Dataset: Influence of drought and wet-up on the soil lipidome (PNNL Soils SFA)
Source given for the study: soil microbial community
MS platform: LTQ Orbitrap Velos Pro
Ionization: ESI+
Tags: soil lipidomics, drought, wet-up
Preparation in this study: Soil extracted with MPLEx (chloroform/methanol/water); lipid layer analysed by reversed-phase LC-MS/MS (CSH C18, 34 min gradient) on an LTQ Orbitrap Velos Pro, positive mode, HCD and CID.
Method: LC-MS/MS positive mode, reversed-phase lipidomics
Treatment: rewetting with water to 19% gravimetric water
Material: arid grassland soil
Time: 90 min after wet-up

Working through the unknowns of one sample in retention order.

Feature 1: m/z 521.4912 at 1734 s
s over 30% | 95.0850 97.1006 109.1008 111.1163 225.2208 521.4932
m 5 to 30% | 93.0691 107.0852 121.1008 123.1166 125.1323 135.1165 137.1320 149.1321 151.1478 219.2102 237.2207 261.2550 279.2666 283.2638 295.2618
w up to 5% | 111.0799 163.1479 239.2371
Candidate ion formulas, none certain: C34H65O3+ (97% of fragment height). Under C34H65O3+: fragment formulas: 295.2618 C19H35O2+, 283.2638 C18H35O2+, 279.2666 C19H35O+, 239.2371 C16H31O+, 237.2207 C16H29O+, 225.2208 C15H29O+, 219.2102 C16H27+, 163.1479 C12H19+, 151.1478 C11H19+, 149.1321 C11H17+, 137.1320 C10H17+, 135.1165 C10H15+, 125.1323 C9H17+, 123.1166 C9H15+, 121.1008 C9H13+, 111.1163 C8H15+, 111.0799 C7H11O+, 109.1008 C8H13+, 107.0852 C8H11+, 97.1006 C7H13+, 95.0850 C7H11+, 93.0691 C7H9+.

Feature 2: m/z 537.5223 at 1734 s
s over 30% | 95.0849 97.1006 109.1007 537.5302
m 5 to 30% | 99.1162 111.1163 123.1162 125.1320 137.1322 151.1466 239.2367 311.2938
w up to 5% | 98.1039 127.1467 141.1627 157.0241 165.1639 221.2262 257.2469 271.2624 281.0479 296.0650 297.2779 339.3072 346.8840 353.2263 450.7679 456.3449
Candidate ion formulas, none certain: C35H69O3+ (84% of fragment height). Top candidate: [M+H]+ of C35H68O3. Under C35H69O3+: peaks explained: 311.2938 C20H39O2+, 297.2779 C19H37O2+, 271.2624 C17H35O2+, 257.2469 C16H33O2+, 239.2367 C16H31O+, 221.2262 C16H29+, 165.1639 C12H21+, 141.1627 C10H21+, 137.1322 C10H17+, 125.1320 C9H17+, 123.1162 C9H15+, 111.1163 C8H15+, 109.1007 C8H13+, 99.1162 C7H15+, 97.1006 C7H13+, 95.0849 C7H11+.

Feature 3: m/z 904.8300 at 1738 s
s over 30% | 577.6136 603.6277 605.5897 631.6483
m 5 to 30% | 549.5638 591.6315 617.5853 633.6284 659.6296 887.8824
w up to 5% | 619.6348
Ion formula C57H110NO6+; adduct and structure open. A better scan would help confirm this.

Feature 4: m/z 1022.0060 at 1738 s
s over 30% | 95.0850 [C7H11+] 97.1006 [C7H13+] 109.1008 [C8H13+] 111.1163 [C8H15+] 125.1320 [C9H17+]
m 5 to 30% | 93.0540 [C3H9O3+] 113.0591 [C6H9O2+] 115.0747 [C6H11O2+] 123.1162 [C9H15+] 131.0692 [C6H11O3+] 133.0863 137.1323 [C10H17+] 139.1471 [C10H19+] 149.0806 [C6H13O4+] 475.4812 942.8623
w up to 5% | 91.9528 238.0116 269.1778 744.8484
Tentatively CC1CCCCCCCCCCCCOCC(CO)OCCCCCCCCCCCCC(C)CCC(C)CCCCCCCCCCCCOCC(CO)OCCCCCCCCCCCCC(C)CC1 (C66H132O6, [M+H]+).
Structure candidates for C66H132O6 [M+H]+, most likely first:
CC1CCCCCCCCCCCCOCC(CO)OCCCCCCCCCCCCC(C)CCC(C)CCCCCCCCCCCCOCC(CO)OCCCCCCCCCCCCC(C)CC1 (52%)
not listed (48%)

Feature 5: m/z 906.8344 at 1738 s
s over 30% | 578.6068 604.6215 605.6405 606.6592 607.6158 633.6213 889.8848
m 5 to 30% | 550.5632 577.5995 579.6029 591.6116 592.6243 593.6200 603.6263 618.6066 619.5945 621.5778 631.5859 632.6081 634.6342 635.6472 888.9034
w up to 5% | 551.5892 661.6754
Ion formula probably C57H110NO6+. What was isolated is the M+2 isotope of that ion.

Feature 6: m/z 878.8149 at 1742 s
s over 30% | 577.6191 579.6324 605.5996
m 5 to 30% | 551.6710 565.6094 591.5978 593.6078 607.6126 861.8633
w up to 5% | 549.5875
Ion formula probably C55H108NO6+.

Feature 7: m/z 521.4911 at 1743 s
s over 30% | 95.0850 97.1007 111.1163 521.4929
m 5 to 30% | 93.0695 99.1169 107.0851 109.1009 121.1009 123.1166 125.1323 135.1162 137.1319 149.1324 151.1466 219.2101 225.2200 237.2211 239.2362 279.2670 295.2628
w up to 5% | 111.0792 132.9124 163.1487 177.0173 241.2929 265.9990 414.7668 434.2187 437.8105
Candidate ion formulas, none certain: C34H65O3+ (97% of fragment height). Under C34H65O3+: assigned ions: 295.2628 C19H35O2+, 279.2670 C19H35O+, 239.2362 C16H31O+, 237.2211 C16H29O+, 225.2200 C15H29O+, 219.2101 C16H27+, 163.1487 C12H19+, 149.1324 C11H17+, 137.1319 C10H17+, 135.1162 C10H15+, 125.1323 C9H17+, 123.1166 C9H15+, 121.1009 C9H13+, 111.1163 C8H15+, 111.0792 C7H11O+, 109.1009 C8H13+, 107.0851 C8H11+, 99.1169 C7H15+, 97.1007 C7H13+, 95.0850 C7H11+, 93.0695 C7H9+.

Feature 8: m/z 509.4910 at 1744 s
s over 30% | 509.4916 [C33H65O3+ (precursor)]
m 5 to 30% | 95.0851 [C7H11+] 97.1007 [C7H13+] 109.1007 [C8H13+] 111.1164 [C8H15+] 123.1166 [C9H15+] 283.2622 [C18H35O2+]
w up to 5% | 99.1164 [C7H15+] 113.1316 [C8H17+] 117.8862 125.1324 [C9H17+] 127.1479 [C9H19+] 137.1324 [C10H17+] 138.1229 141.1632 [C10H21+] 151.1476 [C11H19+] 155.1786 [C11H23+] 174.1138 183.0815 207.2110 [C15H27+] 225.2203 [C15H29O+] 242.0611 243.2318 [C15H31O2+] 254.7523 281.0145 437.8972 455.9976
Ion formula probably C33H65O3+.

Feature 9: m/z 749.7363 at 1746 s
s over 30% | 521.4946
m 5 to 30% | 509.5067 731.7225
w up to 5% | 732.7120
Ion formula probably C49H97O4+. A better scan would help confirm this.

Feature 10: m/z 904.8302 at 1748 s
s over 30% | 603.6096 605.5735
m 5 to 30% | 575.5959 577.6347 591.6129 607.6204 631.5853 [C38H79O6+] 633.6094 887.7926
Ion formula probably C57H110NO6+. A better scan would help confirm this.

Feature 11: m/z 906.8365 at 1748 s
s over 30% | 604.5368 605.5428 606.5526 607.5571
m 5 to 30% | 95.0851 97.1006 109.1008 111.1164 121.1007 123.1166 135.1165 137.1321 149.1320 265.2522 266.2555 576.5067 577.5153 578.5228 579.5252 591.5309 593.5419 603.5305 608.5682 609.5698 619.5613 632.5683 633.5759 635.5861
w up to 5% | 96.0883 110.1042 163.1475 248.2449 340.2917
Ion formula C57H110NO6+; adduct and structure open. What was isolated is the M+2 isotope of that ion.

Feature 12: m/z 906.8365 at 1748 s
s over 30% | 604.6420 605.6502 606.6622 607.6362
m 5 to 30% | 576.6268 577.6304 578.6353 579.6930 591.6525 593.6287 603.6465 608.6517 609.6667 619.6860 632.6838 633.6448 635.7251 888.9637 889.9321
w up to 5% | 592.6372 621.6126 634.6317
Ion formula probably C57H110NO6+. What was isolated is the M+2 isotope of that ion.

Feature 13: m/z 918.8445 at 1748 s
s over 30% | 591.6003 603.6320 619.6348 [C42H83O2+] 631.6170
m 5 to 30% | 563.5816 605.6218 [C41H81O2+] 617.6537 633.6341 645.6177 [C43H81O3+] 647.6545 659.6534 900.9379 901.8624
w up to 5% | 577.6084
Ion formula probably C58H112NO6+.

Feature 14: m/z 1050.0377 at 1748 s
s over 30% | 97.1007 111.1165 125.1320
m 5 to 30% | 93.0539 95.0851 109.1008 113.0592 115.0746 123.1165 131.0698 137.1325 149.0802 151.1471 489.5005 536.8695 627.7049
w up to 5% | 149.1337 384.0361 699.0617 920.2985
Fragments with one fitting formula: 151.1471 C11H19+, 137.1325 C10H17+, 125.1320 C9H17+, 123.1165 C9H15+, 111.1165 C8H15+, 109.1008 C8H13+, 97.1007 C7H13+, 95.0851 C7H11+, 93.0539 C3H9O3+.

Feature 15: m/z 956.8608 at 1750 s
s over 30% | 599.6003 [C41H77NO+•] 659.6552 939.8868
m 5 to 30% | 601.6029 629.6754 657.6713 661.6912 921.9315
w up to 5% | 573.5765 631.6644 683.6952
Ion formula probably C61H114NO6+.

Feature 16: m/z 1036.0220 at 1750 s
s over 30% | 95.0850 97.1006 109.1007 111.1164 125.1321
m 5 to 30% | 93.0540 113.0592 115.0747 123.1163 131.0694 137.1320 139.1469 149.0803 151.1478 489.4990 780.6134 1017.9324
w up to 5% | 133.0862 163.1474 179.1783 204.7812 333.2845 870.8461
Fragments with one fitting formula: 151.1478 C11H19+, 137.1320 C10H17+, 125.1321 C9H17+, 123.1163 C9H15+, 111.1164 C8H15+, 109.1007 C8H13+, 97.1006 C7H13+, 95.0850 C7H11+, 93.0540 C3H9O3+.
